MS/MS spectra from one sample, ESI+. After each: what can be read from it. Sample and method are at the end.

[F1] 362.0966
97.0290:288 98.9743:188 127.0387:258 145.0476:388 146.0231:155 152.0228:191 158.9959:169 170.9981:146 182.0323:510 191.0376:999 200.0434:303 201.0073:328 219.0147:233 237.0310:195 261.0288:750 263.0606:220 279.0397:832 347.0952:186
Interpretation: Losses from the precursor: C6H10O5 to 200.0434, C6H12O6 to 182.0323. Small ions: 97.0290 C5H5O2+. No formula scored well. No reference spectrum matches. Eluted at 0.3 min.

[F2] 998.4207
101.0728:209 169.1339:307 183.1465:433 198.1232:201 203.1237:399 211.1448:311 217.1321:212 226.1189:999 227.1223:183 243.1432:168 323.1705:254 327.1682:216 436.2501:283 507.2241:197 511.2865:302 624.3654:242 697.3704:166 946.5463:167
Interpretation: Small ions: 169.1339 C9H17N2O+. No formula scored well. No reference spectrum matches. Eluted at 5.1 min.

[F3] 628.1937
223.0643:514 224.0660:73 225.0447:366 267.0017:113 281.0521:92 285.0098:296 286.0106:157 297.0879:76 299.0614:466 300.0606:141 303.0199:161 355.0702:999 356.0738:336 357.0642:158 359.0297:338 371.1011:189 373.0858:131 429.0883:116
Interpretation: Reads as siloxane background ion. Eluted at 9.1 min.

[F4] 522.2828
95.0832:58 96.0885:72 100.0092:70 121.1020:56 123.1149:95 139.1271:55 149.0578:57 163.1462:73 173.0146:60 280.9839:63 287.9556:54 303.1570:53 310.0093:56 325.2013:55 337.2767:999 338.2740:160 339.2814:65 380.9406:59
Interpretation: Ion formula probably C24H45NO9P+. Eluted at 6.2 min.

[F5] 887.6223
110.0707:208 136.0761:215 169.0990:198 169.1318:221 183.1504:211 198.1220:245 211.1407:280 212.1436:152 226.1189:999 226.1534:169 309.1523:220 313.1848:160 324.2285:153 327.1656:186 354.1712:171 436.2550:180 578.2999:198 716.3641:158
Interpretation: Small ions: 136.0761 C8H10NO+, 110.0707 C5H8N3+. Possible markers: 136.0761 (tyrosine immonium), 110.0707 (histidine immonium). No formula scored well. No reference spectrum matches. Eluted at 5.1 min.

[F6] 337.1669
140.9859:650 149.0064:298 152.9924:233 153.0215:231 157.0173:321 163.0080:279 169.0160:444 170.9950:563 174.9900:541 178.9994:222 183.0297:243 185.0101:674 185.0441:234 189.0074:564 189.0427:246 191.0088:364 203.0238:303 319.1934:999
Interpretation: Reads as metal adduct ion. A better scan would help confirm this. Eluted at 8.1 min.

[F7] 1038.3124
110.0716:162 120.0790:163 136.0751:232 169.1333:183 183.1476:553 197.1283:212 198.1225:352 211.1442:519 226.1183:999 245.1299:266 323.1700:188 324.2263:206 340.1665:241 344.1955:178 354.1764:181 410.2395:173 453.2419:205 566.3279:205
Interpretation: No formula scored well. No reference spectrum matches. Eluted at 5.0 min.

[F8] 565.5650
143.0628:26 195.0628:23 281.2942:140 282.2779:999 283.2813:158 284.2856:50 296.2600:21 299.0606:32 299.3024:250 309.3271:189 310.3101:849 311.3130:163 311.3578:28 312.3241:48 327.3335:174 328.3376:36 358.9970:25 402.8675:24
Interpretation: Ion formula probably C36H73N2O2+. The call may need more than this one scan. Eluted at 9.7 min.
Ranked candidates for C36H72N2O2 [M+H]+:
N-[2-(hexadecanoylamino)ethyl]octadecanamide, CCCCCCCCCCCCCCCCCC(=O)NCCNC(=O)CCCCCCCCCCCCCCC, p=10%
CCCCCCCCCCCCCCCC(=O)NCCN(CC)C(=O)CCCCCCCCCCCCCCC (in silico), p=4%
not listed, p=86%
Peaks:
310.3101 C20H40NO+
309.3271 C20H41N2+
282.2779 C18H36NO+
281.2942 C18H37N2+

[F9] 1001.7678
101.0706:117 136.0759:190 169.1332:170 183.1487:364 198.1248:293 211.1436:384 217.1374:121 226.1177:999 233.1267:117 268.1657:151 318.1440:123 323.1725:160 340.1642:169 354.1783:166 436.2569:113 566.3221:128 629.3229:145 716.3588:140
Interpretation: Small ions: 136.0759 C8H10NO+, 101.0706 C4H9N2O+. Possible markers: 136.0759 (tyrosine immonium). No formula scored well. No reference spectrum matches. Eluted at 5.0 min.

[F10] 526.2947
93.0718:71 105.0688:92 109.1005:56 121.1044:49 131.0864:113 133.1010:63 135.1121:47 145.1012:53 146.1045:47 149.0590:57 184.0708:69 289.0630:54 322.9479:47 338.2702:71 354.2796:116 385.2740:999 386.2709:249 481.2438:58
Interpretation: Ion formula probably C27H45NO7P+. Likely class: Glycerophospholipids. Eluted at 6.2 min.
Peaks:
386.2709 C24H36NO3+ loss of C3H9O4P
385.2740 C25H37O3+ loss of C2H8NO4P
354.2796 C24H36NO+ loss of C3H9O6P
338.2702 C20H36NO3+ loss of C7H9O4P
289.0630 C15H14O4P+
149.0590 C9H9O2+
145.1012 C11H13+
133.1010 C10H13+
131.0864 C10H11+
109.1005 C8H13+

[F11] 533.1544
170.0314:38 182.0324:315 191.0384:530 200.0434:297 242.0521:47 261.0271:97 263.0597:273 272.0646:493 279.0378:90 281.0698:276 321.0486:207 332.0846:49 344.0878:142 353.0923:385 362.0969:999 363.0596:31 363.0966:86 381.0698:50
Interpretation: Losses from the precursor: C6H12O6 to 353.0923. Ranked ion formulas (unconfirmed): C20H29N4O11S+ (score 0.15, explains 100%). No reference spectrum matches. Eluted at 0.4 min.

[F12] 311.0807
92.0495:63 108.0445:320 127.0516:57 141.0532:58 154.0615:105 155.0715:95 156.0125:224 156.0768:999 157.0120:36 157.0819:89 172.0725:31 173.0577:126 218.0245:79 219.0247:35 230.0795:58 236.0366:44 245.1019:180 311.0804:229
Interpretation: [M+H]+ of C12H14N4O4S, probably Sulfadimethoxine, COc1cc(NS(=O)(=O)c2ccc(N)cc2)nc(OC)n1. Likely class: Benzene and substituted derivatives. Eluted at 3.8 min.
Ranked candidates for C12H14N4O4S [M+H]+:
Sulfadimethoxine, COc1cc(NS(=O)(=O)c2ccc(N)cc2)nc(OC)n1, p=78%
sulphamoprine, COc1cc(OC)nc(NS(=O)(=O)c2ccc(N)cc2)n1, p=9%
Sulfadoxine, COc1ncnc(NS(=O)(=O)c2ccc(N)cc2)c1OC, p=5%
not listed, p=8%
Peaks:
311.0804 C12H15N4O4S+ precursor
173.0577 C9H7N3O+•
156.0768 C6H10N3O2+ (*Nc1cc(OC)nc(OC)n1)
154.0615 C6H8N3O2+ (*Nc1cc(OC)nc(OC)n1)
108.0445 C6H6NO+
92.0495 C6H6N+ (*c1ccc(N)cc1)

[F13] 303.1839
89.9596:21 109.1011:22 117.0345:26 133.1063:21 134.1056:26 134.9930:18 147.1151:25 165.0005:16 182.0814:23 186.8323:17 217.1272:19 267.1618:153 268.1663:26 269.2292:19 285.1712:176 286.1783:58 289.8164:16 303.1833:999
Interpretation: Losses from the precursor: 2 H2O to 267.1618. Small ions: 109.1011 C8H13+. No formula scored well. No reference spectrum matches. Eluted at 7.7 min.

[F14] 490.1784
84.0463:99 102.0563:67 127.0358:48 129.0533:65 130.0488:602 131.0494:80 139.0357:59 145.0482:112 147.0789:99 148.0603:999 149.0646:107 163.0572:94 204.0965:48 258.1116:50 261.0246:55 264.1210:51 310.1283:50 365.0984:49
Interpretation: Reads as magnesium adduct ion (MgC17H30N4O11+). Eluted at 0.5 min.

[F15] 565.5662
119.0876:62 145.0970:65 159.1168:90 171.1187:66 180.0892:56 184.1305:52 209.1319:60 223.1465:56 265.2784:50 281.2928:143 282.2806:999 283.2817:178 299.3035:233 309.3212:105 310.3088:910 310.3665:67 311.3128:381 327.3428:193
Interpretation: Tentatively N-[2-(hexadecanoylamino)ethyl]octadecanamide, CCCCCCCCCCCCCCCCCC(=O)NCCNC(=O)CCCCCCCCCCCCCCC or a related isomer (C36H72N2O2, [M+H]+). A better scan would help confirm this. Eluted at 9.2 min.
Ranked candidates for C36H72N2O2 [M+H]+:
N-[2-(hexadecanoylamino)ethyl]octadecanamide, CCCCCCCCCCCCCCCCCC(=O)NCCNC(=O)CCCCCCCCCCCCCCC, p=69%
not listed, p=31%
Peaks:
310.3088 C20H40NO+
282.2806 C18H36NO+
159.1168 C12H15+
145.0970 C6H13N2O2+

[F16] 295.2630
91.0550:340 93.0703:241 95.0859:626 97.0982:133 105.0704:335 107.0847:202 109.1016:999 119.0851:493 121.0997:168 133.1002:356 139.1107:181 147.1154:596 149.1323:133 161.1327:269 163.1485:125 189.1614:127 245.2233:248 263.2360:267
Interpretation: Ion C19H35O2+, likely [M+H]+ of C19H34O2; structure open. Likely class: Fatty Acyls. Eluted at 9.0 min.
Peaks:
263.2360 C18H31O+ loss of CH4O
163.1485 C12H19+ loss of C7H16O2
161.1327 C12H17+ loss of C7H18O2
149.1323 C11H17+ loss of C8H18O2
133.1002 C10H13+ loss of C9H22O2
119.0851 C9H11+ loss of C10H24O2
109.1016 C8H13+ loss of C11H22O2
107.0847 C8H11+ loss of C11H24O2
105.0704 C8H9+ loss of C11H26O2
95.0859 C7H11+
93.0703 C7H9+
91.0550 C7H7+

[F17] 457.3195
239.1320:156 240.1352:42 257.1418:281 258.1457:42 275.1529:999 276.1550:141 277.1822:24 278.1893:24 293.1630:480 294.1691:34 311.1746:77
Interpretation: Ranked ion formulas (unconfirmed): C24H46N2O4P+ (score 0.72, explains 74%). If right, neutral C24H45N2O4P, [M+H]+. Assuming C24H46N2O4P+: fragments: 293.1630 C12H26N2O4P+, 275.1529 C12H24N2O3P+. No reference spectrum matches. Eluted at 7.0 min.

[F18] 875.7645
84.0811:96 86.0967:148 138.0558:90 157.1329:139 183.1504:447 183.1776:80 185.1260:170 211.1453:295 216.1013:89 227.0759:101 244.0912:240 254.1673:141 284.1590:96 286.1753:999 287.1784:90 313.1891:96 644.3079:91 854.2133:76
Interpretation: Ion formula probably C50H103N2O9+. Eluted at 3.7 min.

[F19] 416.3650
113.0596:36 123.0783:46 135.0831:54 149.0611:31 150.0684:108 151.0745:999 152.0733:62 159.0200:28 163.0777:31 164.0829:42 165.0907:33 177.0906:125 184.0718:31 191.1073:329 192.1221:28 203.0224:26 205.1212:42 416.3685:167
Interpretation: Ranked ion formulas (unconfirmed): C24H51NO2P+ (score 0.14, explains 58%). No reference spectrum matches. Eluted at 10.3 min.

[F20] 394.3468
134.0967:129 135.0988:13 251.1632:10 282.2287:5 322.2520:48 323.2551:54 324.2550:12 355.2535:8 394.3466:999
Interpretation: Tentatively DODPA, CC(C)(C)CC(C)(C)c1ccc(Nc2ccc(C(C)(C)CC(C)(C)C)cc2)cc1 or a related isomer (C28H43N, [M+H]+). The call may need more than this one scan. Eluted at 9.9 min.
Ranked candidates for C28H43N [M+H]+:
DODPA, CC(C)(C)CC(C)(C)c1ccc(Nc2ccc(C(C)(C)CC(C)(C)C)cc2)cc1, p=36%
not listed, p=64%
Peaks:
394.3466 C28H44N+ precursor
322.2520 C23H32N+ loss of C5H12
134.0967 C9H12N+

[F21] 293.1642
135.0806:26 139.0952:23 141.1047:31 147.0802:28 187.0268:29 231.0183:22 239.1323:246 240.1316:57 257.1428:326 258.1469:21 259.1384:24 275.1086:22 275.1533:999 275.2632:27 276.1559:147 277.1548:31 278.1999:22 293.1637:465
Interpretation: Losses from the precursor: H2O to 275.1533, 2 H2O to 257.1428, 3 H2O to 239.1323. No formula scored well. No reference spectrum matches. Eluted at 7.0 min.

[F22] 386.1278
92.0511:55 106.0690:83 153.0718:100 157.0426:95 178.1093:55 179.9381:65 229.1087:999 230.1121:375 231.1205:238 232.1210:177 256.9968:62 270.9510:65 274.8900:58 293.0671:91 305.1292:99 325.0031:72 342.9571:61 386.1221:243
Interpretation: Ion C18H20N5O3S+, likely [M+H]+ of C18H19N5O3S; structure open. Eluted at 5.3 min.
Peaks:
293.0671 C15H9N4O3+ loss of C3H11NS
232.1210 C13H16N2O2+•
231.1205 C15H19S+ loss of C3HN5O3
229.1087 C12H13N4O+ loss of C6H7NO2S
178.1093 C8H12N5+
157.0426 C6H9N2OS+
106.0690 C4H12NS+

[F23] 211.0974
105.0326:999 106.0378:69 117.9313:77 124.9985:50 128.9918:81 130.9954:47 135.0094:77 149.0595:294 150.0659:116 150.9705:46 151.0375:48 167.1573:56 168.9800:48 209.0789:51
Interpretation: Ranked ion formulas (unconfirmed): C11H15O4+ (score 0.17, explains 34%). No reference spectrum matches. Eluted at 3.7 min.

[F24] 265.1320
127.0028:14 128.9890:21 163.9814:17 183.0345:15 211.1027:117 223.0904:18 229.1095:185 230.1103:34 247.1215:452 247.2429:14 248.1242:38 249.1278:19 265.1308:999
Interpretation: Losses from the precursor: H2O to 247.1215. Ranked ion formulas (unconfirmed): C10H22N2O4P+ (score 0.45, explains 50%). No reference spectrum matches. Eluted at 6.1 min.

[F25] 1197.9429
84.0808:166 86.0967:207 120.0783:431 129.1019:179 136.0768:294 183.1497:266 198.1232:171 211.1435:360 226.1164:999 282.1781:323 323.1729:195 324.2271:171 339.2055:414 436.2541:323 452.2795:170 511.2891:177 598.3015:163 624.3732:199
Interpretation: Small ions: 86.0967 C5H12N+, 84.0808 C5H10N+. Possible markers: 86.0967 (leucine or isoleucine immonium), 84.0808 (lysine or pipecolate immonium). No formula scored well. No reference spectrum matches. Eluted at 5.0 min.

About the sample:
Sample origin: Homo sapiens
Acquired on: maXis
Run details: clinical group: healthy; material: breast milk; extract: methanol-water (4:1); method: positive ESI, C18 RP-UPLC, maXis Impact, 10 uL injection
Keywords: breast milk, GNPS, SEED CMI
